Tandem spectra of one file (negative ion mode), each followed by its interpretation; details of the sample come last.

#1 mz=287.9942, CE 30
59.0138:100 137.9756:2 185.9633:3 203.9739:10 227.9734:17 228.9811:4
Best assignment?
Precursor loses C2H4O2 to 227.9734. Candidate ion formulas, none certain: C8H8N3O5P2- (score 0.61, explains 100%); C6H11NO8PS- (score 0.17, explains 93%). If right, neutral C8H9N3O5P2, [M-H]-. If C8H8N3O5P2-: assigned ions: 227.9734 C6H4N3O3P2-, 203.9739 C4H4N3O3P2-, 59.0138 C2H3O2-. It comes off at 8.3 min.

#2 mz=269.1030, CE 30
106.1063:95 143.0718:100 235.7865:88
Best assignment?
Ion formula probably C13H17O6-. A better scan would help confirm this. The spectrum may be mixed. It comes off at 8.3 min.

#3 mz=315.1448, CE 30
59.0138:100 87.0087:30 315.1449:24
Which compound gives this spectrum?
Ion formula probably C15H23O7-. (p = 0.68) The spectrum may be mixed. It comes off at 8.3 min.
Fragment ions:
- 59.0138 = C2H3O2-
- 87.0087 = C3H3O3-
- 315.1449 = precursor

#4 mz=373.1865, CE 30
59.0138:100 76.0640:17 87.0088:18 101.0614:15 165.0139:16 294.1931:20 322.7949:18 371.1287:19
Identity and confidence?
Ion formula probably C18H29O8-. (p = 0.75). It comes off at 8.3 min.
Fragment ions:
- 59.0138 = C2H3O2-
- 87.0088 = C3H3O3-
- 101.0614 = C5H9O2-

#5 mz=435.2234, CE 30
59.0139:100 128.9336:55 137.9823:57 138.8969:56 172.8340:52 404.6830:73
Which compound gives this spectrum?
Ion formula probably C20H35O10-. A better scan would help confirm this. Some main peaks are unassigned, so the spectrum may be mixed. It comes off at 8.3 min.

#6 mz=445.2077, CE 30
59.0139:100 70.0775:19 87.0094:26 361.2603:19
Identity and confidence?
Ion formula probably C21H33O10-. A better scan would help confirm this. (p = 0.87) The spectrum may be mixed. It comes off at 8.3 min.
Fragment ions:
- 59.0139 = C2H3O2-
- 87.0094 = C3H3O3-

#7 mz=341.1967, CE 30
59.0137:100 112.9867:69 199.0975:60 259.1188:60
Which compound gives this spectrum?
Ion formula probably C18H29O6-. (p = 0.85) The spectrum may be mixed. It comes off at 8.3 min.
Fragment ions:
- 59.0137 = C2H3O2-
- 199.0975 = C10H15O4-
- 259.1188 = C12H19O6-

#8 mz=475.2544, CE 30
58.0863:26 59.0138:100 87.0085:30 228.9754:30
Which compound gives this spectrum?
Composition C23H39O10-; not identified further. A better scan would help confirm this. (p = 0.92) The spectrum may be mixed. It comes off at 8.3 min.
Fragment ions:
- 59.0138 = C2H3O2-
- 87.0085 = C3H3O3-

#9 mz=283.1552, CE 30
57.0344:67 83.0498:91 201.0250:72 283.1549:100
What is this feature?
Ion formula probably C15H23O5-. A better scan would help confirm this. (p = 0.88) The spectrum may be mixed. It comes off at 8.3 min.
Fragment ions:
- 57.0344 = C3H5O-
- 83.0498 = C5H7O-
- 283.1549 = precursor

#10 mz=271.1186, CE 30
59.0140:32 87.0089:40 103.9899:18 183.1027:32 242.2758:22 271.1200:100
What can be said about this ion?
Composition C13H19O6-; not identified further. A better scan would help confirm this. (p = 0.97) The spectrum may be mixed. It comes off at 8.3 min.
Fragment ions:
- 59.0140 = C2H3O2-
- 87.0089 = C3H3O3-
- 183.1027 = C10H15O3-
- 271.1200 = precursor

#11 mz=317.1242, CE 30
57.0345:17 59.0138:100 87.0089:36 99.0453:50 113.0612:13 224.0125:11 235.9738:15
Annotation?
Composition C14H21O8-; not identified further. A better scan would help confirm this. (p = 0.93) The spectrum may be mixed. It comes off at 8.3 min.
Fragment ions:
- 57.0345 = C3H5O-
- 59.0138 = C2H3O2-
- 87.0089 = C3H3O3-
- 99.0453 = C5H7O2-
- 113.0612 = C6H9O2-

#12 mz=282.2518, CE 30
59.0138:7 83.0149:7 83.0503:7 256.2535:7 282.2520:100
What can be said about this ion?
Composition C18H33O2-; not identified further. What was isolated is the M+1 isotope of that ion. (p = 0.98). It comes off at 8.3 min.

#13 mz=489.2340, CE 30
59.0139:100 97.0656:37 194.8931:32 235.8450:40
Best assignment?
Ion formula probably C23H37O11-. Another ion of the same compound would help confirm this. (p = 0.76) The spectrum may be mixed. It comes off at 8.3 min.
Fragment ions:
- 59.0139 = C2H3O2-
- 97.0656 = C6H9O-

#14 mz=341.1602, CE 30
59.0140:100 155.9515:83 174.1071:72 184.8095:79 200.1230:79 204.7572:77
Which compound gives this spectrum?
Composition C17H25O7-; not identified further. A better scan would help confirm this. Some main peaks are unassigned, so the spectrum may be mixed. The spectrum may be mixed. It comes off at 8.3 min.

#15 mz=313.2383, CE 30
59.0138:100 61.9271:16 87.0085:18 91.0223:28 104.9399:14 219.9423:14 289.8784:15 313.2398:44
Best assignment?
Composition C18H33O4-; not identified further. A better scan would help confirm this. (p = 0.95) The spectrum may be mixed. It comes off at 8.3 min.
Fragment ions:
- 59.0138 = C2H3O2-
- 87.0085 = C3H3O3-
- 313.2398 = precursor

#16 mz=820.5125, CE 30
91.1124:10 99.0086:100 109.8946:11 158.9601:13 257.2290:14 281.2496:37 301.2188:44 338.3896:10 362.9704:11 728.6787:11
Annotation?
Tentatively the lipid PE 38:7 (C43H72NO8P, [M+CH3COO]-). Another ion of the same compound would help confirm this. (p = 0.62). It comes off at 8.3 min.
Fragment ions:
- 99.0086 = C4H3O3-
- 281.2496 = C18H33O2-

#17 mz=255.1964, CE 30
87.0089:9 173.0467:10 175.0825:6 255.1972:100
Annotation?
Ion formula probably C15H27O3-. The spectrum may be mixed. It comes off at 8.3 min.

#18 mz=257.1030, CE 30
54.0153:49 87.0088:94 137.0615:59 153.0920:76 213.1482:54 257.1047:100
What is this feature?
Ion formula probably C12H17O6-. (p = 0.90) The spectrum may be mixed. It comes off at 8.3 min.
Fragment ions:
- 87.0088 = C3H3O3-
- 137.0615 = C8H9O2-
- 153.0920 = C9H13O2-
- 257.1047 = precursor

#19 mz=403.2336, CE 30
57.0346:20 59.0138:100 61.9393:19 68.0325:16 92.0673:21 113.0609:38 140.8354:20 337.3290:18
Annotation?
Composition C20H35O8-; not identified further. A better scan would help confirm this. (p = 0.95) The spectrum may be mixed. It comes off at 8.3 min.
Fragment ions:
- 57.0346 = C3H5O-
- 59.0138 = C2H3O2-
- 113.0609 = C6H9O2-

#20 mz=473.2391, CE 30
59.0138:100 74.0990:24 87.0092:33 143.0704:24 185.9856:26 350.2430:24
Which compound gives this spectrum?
Ion formula probably C23H37O10-. Another ion of the same compound would help confirm this. (p = 0.61) The spectrum may be mixed. It comes off at 8.3 min.
Fragment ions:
- 59.0138 = C2H3O2-
- 87.0092 = C3H3O3-
- 143.0704 = C7H11O3-

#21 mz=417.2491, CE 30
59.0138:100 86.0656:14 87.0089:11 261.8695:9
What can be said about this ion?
Ion formula probably C21H37O8-. (p = 0.68) The spectrum may be mixed. It comes off at 8.3 min.
Fragment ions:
- 59.0138 = C2H3O2-
- 87.0089 = C3H3O3-

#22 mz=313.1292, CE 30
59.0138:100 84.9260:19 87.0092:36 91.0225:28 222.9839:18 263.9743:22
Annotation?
Ion formula probably C15H21O7-. A better scan would help confirm this. (p = 0.75) The spectrum may be mixed. It comes off at 8.3 min.
Fragment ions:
- 59.0138 = C2H3O2-
- 87.0092 = C3H3O3-

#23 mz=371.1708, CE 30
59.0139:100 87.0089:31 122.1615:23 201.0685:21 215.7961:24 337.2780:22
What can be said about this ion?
Ion formula probably C18H27O8-. A better scan would help confirm this. (p = 0.89) The spectrum may be mixed. It comes off at 8.3 min.
Fragment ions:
- 59.0139 = C2H3O2-
- 87.0089 = C3H3O3-

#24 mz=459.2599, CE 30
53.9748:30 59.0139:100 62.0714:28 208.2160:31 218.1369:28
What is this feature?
Ion formula probably C23H39O9-. A better scan would help confirm this. The spectrum may be mixed. It comes off at 8.3 min.

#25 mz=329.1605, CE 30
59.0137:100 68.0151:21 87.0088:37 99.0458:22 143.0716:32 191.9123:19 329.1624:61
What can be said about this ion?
Composition C16H25O7-; not identified further. A better scan would help confirm this. (p = 0.94) The spectrum may be mixed. It comes off at 8.3 min.
Fragment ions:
- 59.0137 = C2H3O2-
- 87.0088 = C3H3O3-
- 99.0458 = C5H7O2-
- 143.0716 = C7H11O3-
- 329.1624 = precursor

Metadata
Source: Caenorhabditis elegans
Instrument: Thermo Orbitrap ID-X Tribrid
Genotype: osm-8(dr170) mutant
Medium: NGM plates with OP50, 51 mM NaCl
Material: whole worms (day 1 adults)
Time: day 1 adult
Method: negative mode lipidomics, C18
Sample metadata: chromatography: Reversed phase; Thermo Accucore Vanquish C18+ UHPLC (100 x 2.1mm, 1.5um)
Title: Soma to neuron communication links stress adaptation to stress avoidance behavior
